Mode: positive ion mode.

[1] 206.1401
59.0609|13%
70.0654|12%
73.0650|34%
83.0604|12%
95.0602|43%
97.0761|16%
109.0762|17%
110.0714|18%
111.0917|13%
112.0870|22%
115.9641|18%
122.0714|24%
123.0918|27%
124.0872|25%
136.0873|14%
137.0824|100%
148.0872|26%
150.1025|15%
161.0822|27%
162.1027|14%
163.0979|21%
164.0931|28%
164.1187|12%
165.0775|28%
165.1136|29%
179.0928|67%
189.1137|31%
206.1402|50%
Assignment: Ion formula probably C10H16N5+. Elutes at 475 s.
Fragment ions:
59.0609: C2H7N2+
70.0654: C4H8N+
83.0604: C4H7N2+
95.0602: C5H7N2+
97.0761: C5H9N2+
109.0762: C6H9N2+
110.0714: C5H8N3+
111.0917: C6H11N2+
112.0870: C5H10N3+
122.0714: C6H8N3+
123.0918: C7H11N2+
124.0872: C6H10N3+
136.0873: C7H10N3+
137.0824: C6H9N4+
148.0872: C8H10N3+
150.1025: C8H12N3+
161.0822: C8H9N4+
162.1027: C9H12N3+
163.0979: C8H11N4+
164.0931: C7H10N5+
164.1187: C9H14N3+
165.1136: C8H13N4+
189.1137: C10H13N4+
206.1402: C10H16N5+ precursor

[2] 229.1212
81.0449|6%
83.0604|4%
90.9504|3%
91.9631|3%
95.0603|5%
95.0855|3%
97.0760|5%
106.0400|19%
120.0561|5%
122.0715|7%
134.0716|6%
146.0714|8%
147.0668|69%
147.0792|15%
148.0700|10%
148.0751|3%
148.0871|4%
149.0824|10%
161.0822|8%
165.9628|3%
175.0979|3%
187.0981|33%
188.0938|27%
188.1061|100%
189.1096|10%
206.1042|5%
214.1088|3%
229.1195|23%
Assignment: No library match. Formula: undetermined. Small ions: 161.0822 C8H9N4+, 149.0824 C7H9N4+, 147.0668 C7H7N4+, 146.0714 C8H8N3+, 134.0716 C7H8N3+, 122.0715 C6H8N3+, 106.0400 C5H4N3+, 81.0449 C4H5N2+. Elutes at 476 s.

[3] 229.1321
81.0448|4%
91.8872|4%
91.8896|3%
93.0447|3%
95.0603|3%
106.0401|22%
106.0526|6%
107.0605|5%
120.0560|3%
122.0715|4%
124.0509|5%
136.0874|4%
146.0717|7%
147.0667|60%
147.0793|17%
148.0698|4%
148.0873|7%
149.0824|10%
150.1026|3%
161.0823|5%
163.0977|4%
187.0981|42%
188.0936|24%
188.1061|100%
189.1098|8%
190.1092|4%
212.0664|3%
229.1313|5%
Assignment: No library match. Formula: undetermined. Small ions: 161.0823 C8H9N4+. Elutes at 480 s.

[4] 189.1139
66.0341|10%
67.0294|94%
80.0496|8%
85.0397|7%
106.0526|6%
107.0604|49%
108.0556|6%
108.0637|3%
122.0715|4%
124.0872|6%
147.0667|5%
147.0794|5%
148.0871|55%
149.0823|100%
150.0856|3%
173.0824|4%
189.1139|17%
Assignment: Ion formula probably C10H13N4+. This scan alone may not settle the call. Elutes at 481 s.
Fragment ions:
66.0341: C4H4N+
67.0294: C3H3N2+
80.0496: C5H6N+
107.0604: C6H7N2+
108.0556: C5H6N3+
124.0872: C6H10N3+
147.0667: C7H7N4+
148.0871: C8H10N3+
149.0823: C7H9N4+
189.1139: C10H13N4+ precursor

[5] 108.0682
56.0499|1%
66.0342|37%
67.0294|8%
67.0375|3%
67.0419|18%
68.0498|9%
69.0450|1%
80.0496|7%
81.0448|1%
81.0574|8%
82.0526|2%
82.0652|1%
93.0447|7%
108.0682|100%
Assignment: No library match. Formula: undetermined. Losses from the precursor: HCN to 81.0574. Small ions: 93.0447 C5H5N2+, 80.0496 C5H6N+, 68.0498 C4H6N+, 67.0294 C3H3N2+, 66.0342 C4H4N+. Elutes at 482 s.

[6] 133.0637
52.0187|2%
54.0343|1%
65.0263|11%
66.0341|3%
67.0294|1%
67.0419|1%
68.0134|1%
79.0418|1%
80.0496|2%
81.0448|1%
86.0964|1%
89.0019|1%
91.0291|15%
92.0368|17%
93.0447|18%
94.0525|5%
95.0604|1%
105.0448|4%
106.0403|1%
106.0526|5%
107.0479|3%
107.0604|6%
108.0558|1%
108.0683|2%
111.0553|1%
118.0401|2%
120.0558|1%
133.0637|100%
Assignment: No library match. Formula: undetermined. Losses from the precursor: HCN to 106.0526. Small ions: 118.0401 C6H4N3+, 105.0448 C6H5N2+, 93.0447 C5H5N2+, 91.0291 C5H3N2+, 67.0294 C3H3N2+, 66.0341 C4H4N+. Elutes at 483 s.

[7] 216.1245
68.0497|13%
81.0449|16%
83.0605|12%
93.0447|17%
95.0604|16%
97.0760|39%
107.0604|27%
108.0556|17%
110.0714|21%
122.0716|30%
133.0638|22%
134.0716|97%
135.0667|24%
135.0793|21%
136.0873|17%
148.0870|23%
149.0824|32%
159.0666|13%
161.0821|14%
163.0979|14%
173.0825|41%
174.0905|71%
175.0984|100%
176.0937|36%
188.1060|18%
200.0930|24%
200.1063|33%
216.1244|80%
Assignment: Composition C11H14N5+; not identified further. This scan alone may not settle the call. Elutes at 485 s.
Fragment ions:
68.0497: C4H6N+
81.0449: C4H5N2+
83.0605: C4H7N2+
93.0447: C5H5N2+
95.0604: C5H7N2+
97.0760: C5H9N2+
107.0604: C6H7N2+
108.0556: C5H6N3+
110.0714: C5H8N3+
122.0716: C6H8N3+
133.0638: C7H7N3+•
134.0716: C7H8N3+
135.0667: C6H7N4+
135.0793: C7H9N3+•
136.0873: C7H10N3+
148.0870: C8H10N3+
149.0824: C7H9N4+
159.0666: C8H7N4+
161.0821: C8H9N4+
163.0979: C8H11N4+
173.0825: C9H9N4+
174.0905: C9H10N4+•
175.0984: C9H11N4+
176.0937: C8H10N5+
188.1060: C10H12N4+•
200.0930: C10H10N5+
200.1063: C11H12N4+•
216.1244: C11H14N5+ precursor

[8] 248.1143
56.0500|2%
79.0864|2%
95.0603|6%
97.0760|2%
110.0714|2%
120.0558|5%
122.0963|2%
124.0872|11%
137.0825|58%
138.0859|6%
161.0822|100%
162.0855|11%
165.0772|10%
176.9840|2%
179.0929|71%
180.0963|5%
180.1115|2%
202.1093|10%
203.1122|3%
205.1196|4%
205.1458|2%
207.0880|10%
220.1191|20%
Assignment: Ion formula probably C11H14N5O2+. Elutes at 486 s.
Fragment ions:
95.0603: C5H7N2+
120.0558: C6H6N3+
124.0872: C6H10N3+
137.0825: C6H9N4+
161.0822: C8H9N4+
165.0772: C7H9N4O+
179.0929: C8H11N4O+
202.1093: C10H12N5+
207.0880: C9H11N4O2+
220.1191: C10H14N5O+

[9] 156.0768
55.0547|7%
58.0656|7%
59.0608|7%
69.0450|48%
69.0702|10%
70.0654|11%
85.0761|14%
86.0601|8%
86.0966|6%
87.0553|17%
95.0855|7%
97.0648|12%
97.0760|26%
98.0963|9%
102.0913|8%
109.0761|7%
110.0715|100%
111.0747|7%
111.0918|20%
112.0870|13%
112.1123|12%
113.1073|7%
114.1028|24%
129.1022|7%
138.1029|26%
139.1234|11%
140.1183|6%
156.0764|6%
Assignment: Tentatively histidine, NC(Cc1c[nH]cn1)C(=O)O (C6H9N3O2, [M+H]+). Elutes at 487 s.
Fragment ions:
55.0547: C4H7+
58.0656: C3H8N+
59.0608: C2H7N2+
69.0450: C3H5N2+
69.0702: C5H9+
70.0654: C4H8N+
85.0761: C4H9N2+
86.0601: C4H8NO+
87.0553: C3H7N2O+
97.0760: C5H9N2+
110.0715: C5H8N3+
112.0870: C5H10N3+
156.0764: C6H10N3O2+ precursor
Structure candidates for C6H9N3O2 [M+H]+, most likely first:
histidine, NC(Cc1c[nH]cn1)C(=O)O: 62%
something else: 38%

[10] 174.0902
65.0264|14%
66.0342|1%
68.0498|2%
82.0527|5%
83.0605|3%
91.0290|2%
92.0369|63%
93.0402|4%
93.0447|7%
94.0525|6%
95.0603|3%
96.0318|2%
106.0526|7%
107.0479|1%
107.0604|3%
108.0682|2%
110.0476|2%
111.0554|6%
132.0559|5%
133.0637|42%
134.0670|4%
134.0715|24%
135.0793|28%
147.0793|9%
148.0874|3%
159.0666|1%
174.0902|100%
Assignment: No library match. Formula: undetermined. Losses from the precursor: HCN to 147.0793. Small ions: 134.0715 C7H8N3+, 132.0559 C7H6N3+. Elutes at 487 s.

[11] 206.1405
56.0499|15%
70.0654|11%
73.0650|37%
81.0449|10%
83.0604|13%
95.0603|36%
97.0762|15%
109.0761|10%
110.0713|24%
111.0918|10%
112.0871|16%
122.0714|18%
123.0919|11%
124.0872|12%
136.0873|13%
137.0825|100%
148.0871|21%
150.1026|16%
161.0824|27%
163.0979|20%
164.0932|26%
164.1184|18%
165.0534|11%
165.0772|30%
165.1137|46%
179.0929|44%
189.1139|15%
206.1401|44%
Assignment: Ion formula probably C10H16N5+. Elutes at 490 s.
Fragment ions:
56.0499: C3H6N+
70.0654: C4H8N+
81.0449: C4H5N2+
83.0604: C4H7N2+
95.0603: C5H7N2+
97.0762: C5H9N2+
109.0761: C6H9N2+
110.0713: C5H8N3+
111.0918: C6H11N2+
112.0871: C5H10N3+
122.0714: C6H8N3+
123.0919: C7H11N2+
124.0872: C6H10N3+
136.0873: C7H10N3+
137.0825: C6H9N4+
148.0871: C8H10N3+
150.1026: C8H12N3+
161.0824: C8H9N4+
163.0979: C8H11N4+
164.0932: C7H10N5+
164.1184: C9H14N3+
165.1137: C8H13N4+
189.1139: C10H13N4+
206.1401: C10H16N5+ precursor

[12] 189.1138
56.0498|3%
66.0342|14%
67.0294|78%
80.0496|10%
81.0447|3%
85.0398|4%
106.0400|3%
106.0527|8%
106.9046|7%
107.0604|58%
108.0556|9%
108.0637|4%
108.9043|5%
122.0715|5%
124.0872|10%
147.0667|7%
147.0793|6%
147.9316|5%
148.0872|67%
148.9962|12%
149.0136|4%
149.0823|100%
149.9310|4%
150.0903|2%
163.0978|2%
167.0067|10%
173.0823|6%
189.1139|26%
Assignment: Ion formula probably C10H13N4+. Elutes at 492 s.
Fragment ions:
66.0342: C4H4N+
67.0294: C3H3N2+
80.0496: C5H6N+
107.0604: C6H7N2+
108.0556: C5H6N3+
122.0715: C6H8N3+
124.0872: C6H10N3+
147.0667: C7H7N4+
148.0872: C8H10N3+
149.0823: C7H9N4+
173.0823: C9H9N4+
189.1139: C10H13N4+ precursor

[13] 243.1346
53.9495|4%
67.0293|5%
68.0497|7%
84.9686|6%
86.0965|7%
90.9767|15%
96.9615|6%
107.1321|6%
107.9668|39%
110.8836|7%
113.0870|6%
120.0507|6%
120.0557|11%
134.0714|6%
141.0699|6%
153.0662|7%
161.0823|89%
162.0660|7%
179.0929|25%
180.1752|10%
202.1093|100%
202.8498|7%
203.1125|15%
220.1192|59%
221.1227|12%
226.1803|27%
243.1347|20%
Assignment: Ion formula probably C12H15N6+. Another ion of the same compound would help confirm this. Elutes at 492 s.
Fragment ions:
67.0293: C3H3N2+
68.0497: C4H6N+
120.0557: C6H6N3+
134.0714: C7H8N3+
161.0823: C8H9N4+
202.1093: C10H12N5+
243.1347: C12H15N6+ precursor

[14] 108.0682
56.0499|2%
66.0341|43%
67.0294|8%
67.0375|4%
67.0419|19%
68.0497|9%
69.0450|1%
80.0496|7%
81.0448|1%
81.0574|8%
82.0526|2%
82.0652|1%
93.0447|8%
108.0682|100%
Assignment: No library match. Formula: undetermined. Losses from the precursor: HCN to 81.0574. Small ions: 93.0447 C5H5N2+, 80.0496 C5H6N+, 68.0497 C4H6N+, 67.0294 C3H3N2+, 66.0341 C4H4N+. Elutes at 493 s.

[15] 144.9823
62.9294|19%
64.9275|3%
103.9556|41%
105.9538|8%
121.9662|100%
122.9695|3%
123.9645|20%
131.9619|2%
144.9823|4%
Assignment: Likely inorganic or metal-containing ion. Elutes at 493 s.

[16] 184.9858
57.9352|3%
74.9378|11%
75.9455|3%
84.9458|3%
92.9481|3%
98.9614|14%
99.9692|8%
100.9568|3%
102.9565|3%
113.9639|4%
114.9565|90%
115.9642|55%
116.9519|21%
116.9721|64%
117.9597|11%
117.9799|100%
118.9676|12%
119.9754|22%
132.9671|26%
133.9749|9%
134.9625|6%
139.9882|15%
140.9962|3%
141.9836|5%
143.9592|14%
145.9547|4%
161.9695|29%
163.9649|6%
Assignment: Likely inorganic or metal-containing ion. Elutes at 498 s.

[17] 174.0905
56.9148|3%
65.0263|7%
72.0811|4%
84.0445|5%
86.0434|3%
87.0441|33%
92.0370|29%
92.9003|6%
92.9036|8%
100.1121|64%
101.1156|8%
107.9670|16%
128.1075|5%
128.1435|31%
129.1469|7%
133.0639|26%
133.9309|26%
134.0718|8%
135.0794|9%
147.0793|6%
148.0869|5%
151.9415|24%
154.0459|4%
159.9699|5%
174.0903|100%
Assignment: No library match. Formula: undetermined. Small ions: 134.0718 C7H8N3+, 100.1121 C6H14N+, 84.0445 C4H6NO+, 72.0811 C4H10N+. Elutes at 499 s.

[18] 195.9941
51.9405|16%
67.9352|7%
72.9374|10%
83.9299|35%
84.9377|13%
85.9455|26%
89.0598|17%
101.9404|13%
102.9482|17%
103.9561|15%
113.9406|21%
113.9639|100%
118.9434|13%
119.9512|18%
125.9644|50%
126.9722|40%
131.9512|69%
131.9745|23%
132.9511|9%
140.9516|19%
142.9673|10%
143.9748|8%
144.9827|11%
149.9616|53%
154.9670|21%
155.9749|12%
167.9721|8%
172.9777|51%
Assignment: Likely inorganic or metal-containing ion. Elutes at 500 s.

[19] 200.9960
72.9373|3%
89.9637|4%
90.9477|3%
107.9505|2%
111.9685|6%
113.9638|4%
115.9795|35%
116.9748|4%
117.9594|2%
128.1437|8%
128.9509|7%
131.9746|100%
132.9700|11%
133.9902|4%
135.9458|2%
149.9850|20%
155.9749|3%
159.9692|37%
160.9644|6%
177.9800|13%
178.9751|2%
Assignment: Likely inorganic or metal-containing ion. Elutes at 503 s.

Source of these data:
Organism or sample type: Homo sapiens
MS platform: Q Exactive
Study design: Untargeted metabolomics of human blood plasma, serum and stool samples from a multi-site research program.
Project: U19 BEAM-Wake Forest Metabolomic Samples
